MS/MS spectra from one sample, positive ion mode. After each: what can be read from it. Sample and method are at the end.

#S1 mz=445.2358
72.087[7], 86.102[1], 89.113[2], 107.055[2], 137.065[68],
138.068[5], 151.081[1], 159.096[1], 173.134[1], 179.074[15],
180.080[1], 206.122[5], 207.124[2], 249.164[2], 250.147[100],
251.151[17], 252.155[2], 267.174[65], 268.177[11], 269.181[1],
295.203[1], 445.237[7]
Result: Tentatively JBIR-94, COc1cc(CCC(=O)NCCCCNC(=O)CCc2ccc(O)c(OC)c2)ccc1O (C24H32N2O6, [M+H]+). Class: Phenols. (p = 0.67). Retention 4.0 min.
Candidates for C24H32N2O6 [M+H]+, with the chance of each: JBIR-94, COc1cc(CCC(=O)NCCCCNC(=O)CCc2ccc(O)c(OC)c2)ccc1O 0.67; none of these 0.33

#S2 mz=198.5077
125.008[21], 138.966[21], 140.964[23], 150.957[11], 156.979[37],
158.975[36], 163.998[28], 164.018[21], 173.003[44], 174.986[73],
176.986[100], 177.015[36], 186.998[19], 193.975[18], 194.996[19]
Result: Likely inorganic or metal-containing ion. A better scan would help confirm this. (p = 0.78). Retention 4.0 min.

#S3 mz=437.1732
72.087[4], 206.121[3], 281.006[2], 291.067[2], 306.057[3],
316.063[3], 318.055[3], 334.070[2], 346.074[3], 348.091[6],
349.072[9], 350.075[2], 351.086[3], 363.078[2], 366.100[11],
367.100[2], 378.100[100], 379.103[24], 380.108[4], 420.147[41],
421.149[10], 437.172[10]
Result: Neutral losses: NH3 to 420.147, C3H9N to 378.100. No confident formula. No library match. Retention 4.0 min.

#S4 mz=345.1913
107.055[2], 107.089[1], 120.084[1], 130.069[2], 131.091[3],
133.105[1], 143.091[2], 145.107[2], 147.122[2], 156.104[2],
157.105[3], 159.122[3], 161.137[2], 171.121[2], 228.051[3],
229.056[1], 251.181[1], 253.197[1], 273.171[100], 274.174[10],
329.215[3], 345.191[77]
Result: Best ion formula, uncertain: C21H29O2S+. A better scan would help confirm this. (p = 0.69). Retention 4.0 min.
Candidates for C21H28O2S [M+H]+, with the chance of each: CC(=O)C1CCC2C3CC4SCC5(CCC(=O)C=C45)C3CCC12C 0.25; CC(=O)C1CCC2C3CC4=C5CC(=O)CCC5(CS4)C3CCC12C 0.05; none of these 0.70
Peaks: 273.171 C18H25S+; 345.191 C21H29O2S+ precursor

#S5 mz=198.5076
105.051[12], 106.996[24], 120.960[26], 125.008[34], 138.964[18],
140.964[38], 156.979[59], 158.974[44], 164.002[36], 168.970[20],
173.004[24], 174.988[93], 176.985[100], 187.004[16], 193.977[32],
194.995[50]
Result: Likely inorganic or metal-containing ion. (p = 0.80). Retention 4.0 min.

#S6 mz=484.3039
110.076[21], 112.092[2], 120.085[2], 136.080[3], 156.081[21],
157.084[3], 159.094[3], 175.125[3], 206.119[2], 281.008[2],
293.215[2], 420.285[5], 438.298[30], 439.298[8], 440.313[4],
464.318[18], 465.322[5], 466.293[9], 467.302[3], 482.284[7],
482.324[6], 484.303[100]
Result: Neutral losses: H2O to 466.293, CO2 to 440.313, CH2O2 to 438.298, CH2O2 + H2O to 420.285. No confident formula. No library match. Retention 4.0 min.

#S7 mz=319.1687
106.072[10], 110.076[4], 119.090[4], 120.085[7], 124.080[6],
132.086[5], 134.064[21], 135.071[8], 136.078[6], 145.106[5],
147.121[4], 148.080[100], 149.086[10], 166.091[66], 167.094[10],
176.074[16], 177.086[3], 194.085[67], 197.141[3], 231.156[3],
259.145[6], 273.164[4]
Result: The ion is C17H23N2O4+. A better scan would help confirm this. Some main peaks are unassigned, so the spectrum may be mixed. Retention 4.1 min.

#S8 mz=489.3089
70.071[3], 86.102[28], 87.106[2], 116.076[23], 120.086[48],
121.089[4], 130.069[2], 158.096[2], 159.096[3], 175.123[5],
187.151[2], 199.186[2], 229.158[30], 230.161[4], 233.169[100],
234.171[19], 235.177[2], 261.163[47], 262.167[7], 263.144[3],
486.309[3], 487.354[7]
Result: C26H41N4O5+; most likely C26H40N4O5 as [M+H]+. No structure assigned. Some main peaks are unassigned, so the spectrum may be mixed. Retention 4.1 min.

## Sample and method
Species: Mus musculus
Mass spectrometer: impact
Method: LC-MS C18 positive ESI, maXis Impact
Health: healthy
Material: feces
Extract: 50% methanol
Treatment: uninfected control
Latitude and longitude as deposited: 32.84 N, 117.26 W
Infection phase: post
Time: day 3 post-infection
Tags: Chagas, fecal, Trypanosoma cruzi
